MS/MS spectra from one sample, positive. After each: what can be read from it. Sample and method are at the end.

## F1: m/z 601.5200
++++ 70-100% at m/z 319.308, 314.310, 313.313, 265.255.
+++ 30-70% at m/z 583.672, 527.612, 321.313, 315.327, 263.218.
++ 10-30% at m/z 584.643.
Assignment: Best ion formula, uncertain: C39H69O4+. This scan alone may not settle the call. Retention time: 2659 s.

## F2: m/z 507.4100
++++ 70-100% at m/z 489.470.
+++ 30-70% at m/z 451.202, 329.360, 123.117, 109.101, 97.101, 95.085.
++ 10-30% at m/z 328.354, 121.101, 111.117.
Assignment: By mass alone: 123.117 C9H15+, 121.101 C9H13+, 111.117 C8H15+, 109.101 C8H13+, 97.101 C7H13+, 95.085 C7H11+. Formula: undetermined. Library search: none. Retention time: 2671 s.

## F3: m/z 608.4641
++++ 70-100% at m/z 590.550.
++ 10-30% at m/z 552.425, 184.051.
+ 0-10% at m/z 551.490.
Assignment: Best ion formula, uncertain: C32H67NO7P+. Some main peaks are unassigned, so the spectrum may be mixed. Retention time: 2679 s.

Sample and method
Organism or sample type: Mus musculus; MERS coronavirus
Mass spectrometer: LTQ Orbitrap Velos
Preparation in this study: MPLEx chloroform/methanol extraction of lung homogenate; lipid (organic) phase analysed by LC-MS/MS on an LTQ Orbitrap Velos, positive mode, HSS T3 column.
Time: day 4
Material: lung
Method: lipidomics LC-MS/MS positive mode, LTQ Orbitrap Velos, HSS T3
Treatment: icMERS-CoV MA1 infection, 5x10^6 pfu
Dose: 5x10^6 pfu
Strain: C57BL/6J-hDPP4
Dataset: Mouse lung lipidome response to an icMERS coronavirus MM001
